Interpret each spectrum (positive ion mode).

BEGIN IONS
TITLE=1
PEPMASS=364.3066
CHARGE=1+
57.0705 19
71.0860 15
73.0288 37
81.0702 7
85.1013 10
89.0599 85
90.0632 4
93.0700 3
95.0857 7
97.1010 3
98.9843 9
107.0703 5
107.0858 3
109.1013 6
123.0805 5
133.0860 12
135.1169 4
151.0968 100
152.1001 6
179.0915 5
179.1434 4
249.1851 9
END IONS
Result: [M+NH4]+ of C19H38O5; a weak lead is 2-[2-(2-dodecoxyethoxy)ethoxy]ethyl formate, CCCCCCCCCCCCOCCOCCOCCOC=O or something close to it. Elutes at 5.7 min.
Structure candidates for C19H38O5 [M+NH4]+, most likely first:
  0.69 2-[2-(2-dodecoxyethoxy)ethoxy]ethyl formate, CCCCCCCCCCCCOCCOCCOCCOC=O
  0.31 none of these
Peak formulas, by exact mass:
  57.0705 C4H9+
  71.0860 C5H11+
  73.0288 C3H5O2+
  81.0702 C6H9+
  85.1013 C6H13+
  95.0857 C7H11+
  107.0703 C4H11O3+
  109.1013 C8H13+
  123.0805 C8H11O+
  135.1169 C10H15+
  151.0968 C6H15O4+
  179.0915 C7H15O5+
  179.1434 C12H19O+

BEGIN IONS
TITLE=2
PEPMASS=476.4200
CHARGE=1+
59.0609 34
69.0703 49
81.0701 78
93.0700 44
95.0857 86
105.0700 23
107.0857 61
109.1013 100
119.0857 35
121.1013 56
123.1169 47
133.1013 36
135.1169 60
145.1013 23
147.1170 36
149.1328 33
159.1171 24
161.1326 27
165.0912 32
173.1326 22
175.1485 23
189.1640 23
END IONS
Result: Low-mass fragments fit 173.1326 C13H17+, 161.1326 C12H17+, 159.1171 C12H15+, 149.1328 C11H17+, 147.1170 C11H15+, 145.1013 C11H13+, 135.1169 C10H15+, 133.1013 C10H13+, 123.1169 C9H15+, 121.1013 C9H13+, 119.0857 C9H11+, 109.1013 C8H13+, 107.0857 C8H11+, 105.0700 C8H9+, 95.0857 C7H11+, 93.0700 C7H9+, 81.0701 C6H9+, 69.0703 C5H9+, 59.0609 C2H7N2+. Candidate ion formulas, none certain: C29H54N3O2+ 0.25. Elutes at 5.6 min.

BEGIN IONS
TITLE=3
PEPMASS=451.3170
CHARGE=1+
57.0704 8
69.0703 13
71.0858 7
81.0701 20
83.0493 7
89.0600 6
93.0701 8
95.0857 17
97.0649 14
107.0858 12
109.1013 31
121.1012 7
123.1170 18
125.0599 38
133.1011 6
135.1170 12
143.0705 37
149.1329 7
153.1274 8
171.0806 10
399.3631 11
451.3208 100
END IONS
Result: Ion formula probably C28H44NaO3+. Another ion of the same compound would help confirm this. Elutes at 5.6 min.
Peak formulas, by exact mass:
  57.0704 C4H9+
  69.0703 C5H9+
  71.0858 C5H11+
  81.0701 C6H9+
  83.0493 C5H7O+
  93.0701 C7H9+
  95.0857 C7H11+
  97.0649 C6H9O+
  107.0858 C8H11+
  109.1013 C8H13+
  121.1012 C9H13+
  123.1170 C9H15+
  125.0599 C7H9O2+
  133.1011 C10H13+
  135.1170 C10H15+
  143.0705 C7H11O3+
  149.1329 C11H17+
  153.1274 C10H17O+
  171.0806 C12H11O+
  451.3208 C28H44NaO3+ precursor

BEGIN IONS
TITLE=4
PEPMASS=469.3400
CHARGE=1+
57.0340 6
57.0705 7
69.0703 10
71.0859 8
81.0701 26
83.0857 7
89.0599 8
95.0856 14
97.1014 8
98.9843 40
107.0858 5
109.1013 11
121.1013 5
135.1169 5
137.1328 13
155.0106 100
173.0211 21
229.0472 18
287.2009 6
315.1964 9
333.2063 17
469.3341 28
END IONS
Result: Low-mass fragments fit 137.1328 C10H17+, 135.1169 C10H15+, 121.1013 C9H13+, 109.1013 C8H13+, 107.0858 C8H11+, 97.1014 C7H13+, 95.0856 C7H11+, 89.0599 C4H9O2+, 83.0857 C6H11+, 81.0701 C6H9+, 71.0859 C5H11+, 69.0703 C5H9+, 57.0705 C4H9+, 57.0340 C3H5O+. Elutes at 5.6 min.

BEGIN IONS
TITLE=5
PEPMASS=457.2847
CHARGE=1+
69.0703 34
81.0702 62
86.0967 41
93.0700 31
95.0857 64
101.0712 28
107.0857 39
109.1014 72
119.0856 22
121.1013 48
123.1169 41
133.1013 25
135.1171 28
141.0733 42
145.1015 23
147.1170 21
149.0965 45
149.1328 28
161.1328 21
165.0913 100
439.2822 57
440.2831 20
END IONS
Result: Low-mass fragments fit 161.1328 C12H17+, 149.1328 C11H17+, 149.0965 C10H13O+, 147.1170 C11H15+, 145.1015 C11H13+, 135.1171 C10H15+, 133.1013 C10H13+, 123.1169 C9H15+, 121.1013 C9H13+, 119.0856 C9H11+, 109.1014 C8H13+, 107.0857 C8H11+, 101.0712 C4H9N2O+, 95.0857 C7H11+, 93.0700 C7H9+, 86.0967 C5H12N+, 81.0702 C6H9+, 69.0703 C5H9+. Commonly read as 86.0967 (leucine or isoleucine immonium), though other structures fit. Candidate ion formulas, none certain: C30H37N2O2+ 0.13. Elutes at 5.6 min.

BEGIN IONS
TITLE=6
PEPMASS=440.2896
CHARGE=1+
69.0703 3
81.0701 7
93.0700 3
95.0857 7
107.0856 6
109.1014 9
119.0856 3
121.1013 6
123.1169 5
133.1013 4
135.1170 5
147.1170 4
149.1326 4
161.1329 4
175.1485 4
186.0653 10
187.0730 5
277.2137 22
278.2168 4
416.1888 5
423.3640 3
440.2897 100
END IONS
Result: Low-mass fragments fit 161.1329 C12H17+, 149.1326 C11H17+, 147.1170 C11H15+, 135.1170 C10H15+, 133.1013 C10H13+, 123.1169 C9H15+, 121.1013 C9H13+, 119.0856 C9H11+, 109.1014 C8H13+, 107.0856 C8H11+, 95.0857 C7H11+, 93.0700 C7H9+, 81.0701 C6H9+, 69.0703 C5H9+. Elutes at 5.6 min.

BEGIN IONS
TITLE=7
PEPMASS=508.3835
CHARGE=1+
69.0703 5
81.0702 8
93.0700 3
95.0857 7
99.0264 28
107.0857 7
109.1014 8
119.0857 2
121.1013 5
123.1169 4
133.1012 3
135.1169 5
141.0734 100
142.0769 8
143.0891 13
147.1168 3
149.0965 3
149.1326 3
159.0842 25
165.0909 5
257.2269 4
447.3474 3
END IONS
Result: Low-mass fragments fit 135.1169 C10H15+, 109.1014 C8H13+, 107.0857 C8H11+, 95.0857 C7H11+, 81.0702 C6H9+, 69.0703 C5H9+. Candidate ion formulas, none certain: C30H54NO3S+ 0.12. Elutes at 5.6 min.

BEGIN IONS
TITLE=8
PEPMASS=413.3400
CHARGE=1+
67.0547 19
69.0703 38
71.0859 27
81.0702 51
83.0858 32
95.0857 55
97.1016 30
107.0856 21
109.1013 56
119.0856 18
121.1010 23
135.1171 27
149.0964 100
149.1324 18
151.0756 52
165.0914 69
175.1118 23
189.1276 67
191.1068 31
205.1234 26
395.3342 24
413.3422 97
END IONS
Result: Low-mass fragments fit 149.1324 C11H17+, 135.1171 C10H15+, 121.1010 C9H13+, 119.0856 C9H11+, 109.1013 C8H13+, 107.0856 C8H11+, 97.1016 C7H13+, 95.0857 C7H11+, 83.0858 C6H11+, 81.0702 C6H9+, 71.0859 C5H11+, 69.0703 C5H9+, 67.0547 C5H7+. Elutes at 5.6 min.

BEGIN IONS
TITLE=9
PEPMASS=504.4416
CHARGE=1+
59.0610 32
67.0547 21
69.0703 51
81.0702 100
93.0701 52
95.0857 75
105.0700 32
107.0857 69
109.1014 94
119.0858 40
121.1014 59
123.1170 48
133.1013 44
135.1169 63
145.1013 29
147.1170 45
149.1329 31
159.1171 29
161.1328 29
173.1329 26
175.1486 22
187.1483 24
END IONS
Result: Likely formula C32H54O3 ([M+NH4]+, ion C32H58NO3+). Elutes at 5.6 min.
Peak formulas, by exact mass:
  67.0547 C5H7+
  69.0703 C5H9+
  81.0702 C6H9+
  93.0701 C7H9+
  95.0857 C7H11+
  105.0700 C8H9+
  107.0857 C8H11+
  109.1014 C8H13+
  119.0858 C9H11+
  121.1014 C9H13+
  123.1170 C9H15+
  133.1013 C10H13+
  135.1169 C10H15+
  145.1013 C11H13+
  147.1170 C11H15+
  149.1329 C11H17+
  159.1171 C12H15+
  161.1328 C12H17+
  173.1329 C13H17+
  175.1486 C13H19+
  187.1483 C14H19+

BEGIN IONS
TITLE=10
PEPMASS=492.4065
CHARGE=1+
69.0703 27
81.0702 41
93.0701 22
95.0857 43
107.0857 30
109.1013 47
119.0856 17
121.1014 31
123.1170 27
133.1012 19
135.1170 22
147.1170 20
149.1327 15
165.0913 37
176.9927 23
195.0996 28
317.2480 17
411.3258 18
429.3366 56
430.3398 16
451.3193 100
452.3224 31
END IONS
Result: Likely formula C30H50O4 ([M+NH4]+, ion C30H54NO4+). Likely class: Prenol lipids. Elutes at 5.6 min.
Peak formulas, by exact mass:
  69.0703 C5H9+
  81.0702 C6H9+
  93.0701 C7H9+
  95.0857 C7H11+
  107.0857 C8H11+
  109.1013 C8H13+
  119.0856 C9H11+
  121.1014 C9H13+
  123.1170 C9H15+
  133.1012 C10H13+
  135.1170 C10H15+
  147.1170 C11H15+
  149.1327 C11H17+
  165.0913 C10H13O2+
  317.2480 C21H33O2+
  411.3258 C28H43O2+ (loss of C2H11NO2)
  429.3366 C28H45O3+ (loss of C2H9NO)

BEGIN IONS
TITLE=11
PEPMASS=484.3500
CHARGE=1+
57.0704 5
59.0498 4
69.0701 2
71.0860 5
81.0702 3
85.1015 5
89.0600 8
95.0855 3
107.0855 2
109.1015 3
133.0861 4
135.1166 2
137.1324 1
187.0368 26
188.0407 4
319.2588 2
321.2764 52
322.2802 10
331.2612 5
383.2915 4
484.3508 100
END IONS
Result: Low-mass fragments fit 109.1015 C8H13+, 95.0855 C7H11+, 89.0600 C4H9O2+, 85.1015 C6H13+, 81.0702 C6H9+, 71.0860 C5H11+, 59.0498 C3H7O+, 57.0704 C4H9+. Commonly read as 89.0600 (polyethylene glycol unit), though other structures fit. Elutes at 5.7 min.

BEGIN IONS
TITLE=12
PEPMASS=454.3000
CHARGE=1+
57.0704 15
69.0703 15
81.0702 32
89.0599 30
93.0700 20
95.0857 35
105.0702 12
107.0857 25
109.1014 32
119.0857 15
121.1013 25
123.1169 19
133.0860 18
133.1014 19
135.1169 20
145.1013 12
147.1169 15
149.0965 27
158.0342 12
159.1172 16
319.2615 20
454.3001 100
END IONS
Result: Low-mass fragments fit 159.1172 C12H15+, 147.1169 C11H15+, 145.1013 C11H13+, 135.1169 C10H15+, 133.1014 C10H13+, 123.1169 C9H15+, 121.1013 C9H13+, 119.0857 C9H11+, 109.1014 C8H13+, 107.0857 C8H11+, 105.0702 C8H9+, 95.0857 C7H11+, 93.0700 C7H9+, 89.0599 C4H9O2+, 81.0702 C6H9+, 69.0703 C5H9+, 57.0704 C4H9+. Commonly read as 89.0599 (polyethylene glycol unit), though other structures fit. Candidate ion formulas, none certain: C21H44NO9+ 0.38. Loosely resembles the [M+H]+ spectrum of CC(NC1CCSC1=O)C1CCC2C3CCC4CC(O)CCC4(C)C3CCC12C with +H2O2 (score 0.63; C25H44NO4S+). Elutes at 5.7 min.

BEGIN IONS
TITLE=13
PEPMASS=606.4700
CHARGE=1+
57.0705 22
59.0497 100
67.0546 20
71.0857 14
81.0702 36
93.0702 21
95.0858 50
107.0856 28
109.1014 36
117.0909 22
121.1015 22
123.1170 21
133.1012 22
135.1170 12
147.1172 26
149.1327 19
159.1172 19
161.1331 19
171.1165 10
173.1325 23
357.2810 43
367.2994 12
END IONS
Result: Ion formula probably C36H64NO6+. Elutes at 5.7 min.
Peak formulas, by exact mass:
  57.0705 C4H9+
  59.0497 C3H7O+
  67.0546 C5H7+
  71.0857 C5H11+
  81.0702 C6H9+
  93.0702 C7H9+
  95.0858 C7H11+
  107.0856 C8H11+
  109.1014 C8H13+
  117.0909 C6H13O2+
  121.1015 C9H13+
  123.1170 C9H15+
  133.1012 C10H13+
  135.1170 C10H15+
  147.1172 C11H15+
  149.1327 C11H17+
  159.1172 C12H15+
  161.1331 C12H17+
  171.1165 C13H15+
  173.1325 C13H17+
  357.2810 C24H37O2+

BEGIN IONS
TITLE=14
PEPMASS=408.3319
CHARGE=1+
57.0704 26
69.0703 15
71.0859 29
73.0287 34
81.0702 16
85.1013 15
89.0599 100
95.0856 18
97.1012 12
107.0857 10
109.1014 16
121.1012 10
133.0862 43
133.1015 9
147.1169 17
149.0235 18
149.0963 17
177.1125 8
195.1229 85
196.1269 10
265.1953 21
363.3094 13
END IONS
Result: [M+NH4]+ of C21H42O6; a weak lead is 2-[2-[2-(2-dodecoxyethoxy)ethoxy]ethoxy]ethyl formate, CCCCCCCCCCCCOCCOCCOCCOCCOC=O or something close to it. Elutes at 5.7 min.
Structure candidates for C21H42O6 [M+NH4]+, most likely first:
  0.64 2-[2-[2-(2-dodecoxyethoxy)ethoxy]ethoxy]ethyl formate, CCCCCCCCCCCCOCCOCCOCCOCCOC=O
  0.36 none of these
Peak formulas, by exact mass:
  57.0704 C4H9+
  69.0703 C5H9+
  71.0859 C5H11+
  73.0287 C3H5O2+
  81.0702 C6H9+
  85.1013 C6H13+
  95.0856 C7H11+
  97.1012 C7H13+
  107.0857 C8H11+
  109.1014 C8H13+
  121.1012 C9H13+
  133.1015 C10H13+
  147.1169 C11H15+
  149.0963 C10H13O+
  195.1229 C8H19O5+
  363.3094 C20H43O5+ (loss of CH3NO)

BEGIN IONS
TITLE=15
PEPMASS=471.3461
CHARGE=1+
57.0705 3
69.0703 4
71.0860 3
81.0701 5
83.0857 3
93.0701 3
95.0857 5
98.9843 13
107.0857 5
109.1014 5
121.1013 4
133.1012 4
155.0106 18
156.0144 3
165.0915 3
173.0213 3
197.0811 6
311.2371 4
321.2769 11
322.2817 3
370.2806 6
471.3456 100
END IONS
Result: The ion is C30H47O4+. A better scan would help confirm this. Elutes at 5.6 min.
Peak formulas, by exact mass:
  57.0705 C4H9+
  69.0703 C5H9+
  71.0860 C5H11+
  81.0701 C6H9+
  83.0857 C6H11+
  93.0701 C7H9+
  95.0857 C7H11+
  107.0857 C8H11+
  109.1014 C8H13+
  121.1013 C9H13+
  133.1012 C10H13+
  165.0915 C10H13O2+
  197.0811 C10H13O4+
  311.2371 C22H31O+
  471.3456 C30H47O4+ precursor

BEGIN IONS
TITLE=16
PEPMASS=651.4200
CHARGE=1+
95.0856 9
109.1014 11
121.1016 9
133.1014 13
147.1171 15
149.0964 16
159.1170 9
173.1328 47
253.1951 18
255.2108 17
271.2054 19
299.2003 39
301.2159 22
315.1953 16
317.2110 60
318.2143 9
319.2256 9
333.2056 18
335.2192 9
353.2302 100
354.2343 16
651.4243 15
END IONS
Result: Low-mass fragments fit 173.1328 C13H17+, 159.1170 C12H15+, 147.1171 C11H15+, 133.1014 C10H13+, 121.1016 C9H13+, 109.1014 C8H13+, 95.0856 C7H11+. Elutes at 5.6 min.

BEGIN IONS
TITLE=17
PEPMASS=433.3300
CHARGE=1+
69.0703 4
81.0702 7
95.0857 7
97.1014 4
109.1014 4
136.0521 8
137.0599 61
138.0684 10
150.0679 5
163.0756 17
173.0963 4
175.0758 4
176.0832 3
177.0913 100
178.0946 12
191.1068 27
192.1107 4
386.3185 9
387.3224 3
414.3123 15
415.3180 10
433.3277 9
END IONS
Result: [M+H]+ of C27H44O4; a weak lead is Cc1cc(O)cc2c1OC(C)(CCCC(C)CCCC(C)CCCC(C)C(=O)O)CC2 or something close to it. Likely class: Prenol lipids. Elutes at 5.6 min.
Structure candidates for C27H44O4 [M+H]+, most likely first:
  0.67 Cc1cc(O)cc2c1OC(C)(CCCC(C)CCCC(C)CCCC(C)C(=O)O)CC2
  0.33 none of these
Peak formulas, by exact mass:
  69.0703 C5H9+
  81.0702 C6H9+
  95.0857 C7H11+
  109.1014 C8H13+
  137.0599 C8H9O2+
  138.0684 C8H10O2+•
  163.0756 C10H11O2+
  173.0963 C12H13O+
  175.0758 C11H11O2+
  177.0913 C11H13O2+
  191.1068 C12H15O2+
  414.3123 C27H42O3+•
  433.3277 C27H45O4+ precursor

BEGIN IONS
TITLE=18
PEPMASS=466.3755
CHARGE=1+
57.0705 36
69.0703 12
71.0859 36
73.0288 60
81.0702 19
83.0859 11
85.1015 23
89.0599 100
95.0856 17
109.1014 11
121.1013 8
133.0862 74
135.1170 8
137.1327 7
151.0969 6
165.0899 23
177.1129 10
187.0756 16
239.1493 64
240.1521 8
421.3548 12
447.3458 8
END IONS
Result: Likely formula C24H48O7 ([M+NH4]+, ion C24H52NO7+). Likely class: Carboxylic acids and derivatives. A better scan would help confirm this. Elutes at 5.7 min.
Structure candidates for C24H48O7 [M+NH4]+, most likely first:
  0.05 CCCCCCCCCCCCCC(=O)OCCOCCOCCOCCOCCO
  0.05 CCCCCCCCCCCCCOCCOCCOCCOCCOCCOC=O (in silico)
  0.03 CCCCCCCCCCCCOCCOCCOCCOCCOCCOC(C)=O
  0.87 none of these
Peak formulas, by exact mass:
  57.0705 C4H9+
  69.0703 C5H9+
  71.0859 C5H11+
  73.0288 C3H5O2+
  81.0702 C6H9+
  83.0859 C6H11+
  85.1015 C6H13+
  95.0856 C7H11+
  109.1014 C8H13+
  121.1013 C9H13+
  135.1170 C10H15+
  137.1327 C10H17+
  151.0969 C6H15O4+
  239.1493 C10H23O6+
  421.3548 C23H49O6+ (loss of CH3NO)

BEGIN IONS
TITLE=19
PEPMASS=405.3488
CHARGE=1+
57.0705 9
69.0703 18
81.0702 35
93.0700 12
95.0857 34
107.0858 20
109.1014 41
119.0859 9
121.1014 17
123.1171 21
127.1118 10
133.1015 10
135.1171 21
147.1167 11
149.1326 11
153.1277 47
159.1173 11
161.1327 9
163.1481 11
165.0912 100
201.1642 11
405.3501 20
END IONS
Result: Ion formula probably C30H45+. A better scan would help confirm this. Elutes at 5.6 min.
Peak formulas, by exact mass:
  57.0705 C4H9+
  69.0703 C5H9+
  81.0702 C6H9+
  93.0700 C7H9+
  95.0857 C7H11+
  107.0858 C8H11+
  109.1014 C8H13+
  119.0859 C9H11+
  121.1014 C9H13+
  123.1171 C9H15+
  133.1015 C10H13+
  135.1171 C10H15+
  147.1167 C11H15+
  149.1326 C11H17+
  159.1173 C12H15+
  161.1327 C12H17+
  163.1481 C12H19+
  201.1642 C15H21+
  405.3501 C30H45+ precursor

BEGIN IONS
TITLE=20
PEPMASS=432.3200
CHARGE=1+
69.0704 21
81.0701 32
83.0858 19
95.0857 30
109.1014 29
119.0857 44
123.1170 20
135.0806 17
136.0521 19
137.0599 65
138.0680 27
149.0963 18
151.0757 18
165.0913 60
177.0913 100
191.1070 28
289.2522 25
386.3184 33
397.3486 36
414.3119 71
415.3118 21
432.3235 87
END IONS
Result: Ion formula probably C27H43O4+. What was isolated is the M+1 isotope of that ion. Elutes at 5.7 min.

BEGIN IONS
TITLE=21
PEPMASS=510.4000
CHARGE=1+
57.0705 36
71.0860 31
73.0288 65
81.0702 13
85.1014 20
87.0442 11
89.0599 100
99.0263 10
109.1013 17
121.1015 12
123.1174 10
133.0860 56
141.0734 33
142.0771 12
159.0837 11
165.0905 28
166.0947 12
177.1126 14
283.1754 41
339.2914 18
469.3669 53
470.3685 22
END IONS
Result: Ion formula probably C26H56NO8+. Elutes at 5.7 min.
Peak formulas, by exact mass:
  57.0705 C4H9+
  71.0860 C5H11+
  73.0288 C3H5O2+
  81.0702 C6H9+
  85.1014 C6H13+
  87.0442 C4H7O2+
  89.0599 C4H9O2+
  109.1013 C8H13+
  121.1015 C9H13+
  123.1174 C9H15+
  133.0860 C6H13O3+
  165.0905 C10H13O2+
  177.1126 C8H17O4+
  283.1754 C12H27O7+

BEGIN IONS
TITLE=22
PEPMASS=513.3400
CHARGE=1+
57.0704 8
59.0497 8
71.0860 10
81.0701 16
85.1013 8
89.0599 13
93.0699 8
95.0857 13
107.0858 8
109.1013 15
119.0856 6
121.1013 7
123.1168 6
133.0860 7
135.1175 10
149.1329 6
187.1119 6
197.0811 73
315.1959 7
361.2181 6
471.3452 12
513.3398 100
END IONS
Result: Low-mass fragments fit 149.1329 C11H17+, 135.1175 C10H15+, 123.1168 C9H15+, 121.1013 C9H13+, 119.0856 C9H11+, 109.1013 C8H13+, 107.0858 C8H11+, 95.0857 C7H11+, 93.0699 C7H9+, 89.0599 C4H9O2+, 85.1013 C6H13+, 81.0701 C6H9+, 71.0860 C5H11+, 59.0497 C3H7O+, 57.0704 C4H9+. Commonly read as 89.0599 (polyethylene glycol unit), though other structures fit. Candidate ion formulas, none certain: C26H50NaO8+ 0.12. Elutes at 5.6 min.

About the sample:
Sample origin: Rattus norvegicus
Acquired on: Q Exactive
Preparation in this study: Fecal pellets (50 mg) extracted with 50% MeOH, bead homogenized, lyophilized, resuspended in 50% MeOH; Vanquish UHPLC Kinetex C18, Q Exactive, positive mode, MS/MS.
Material: feces
Study: ONR RatStudy
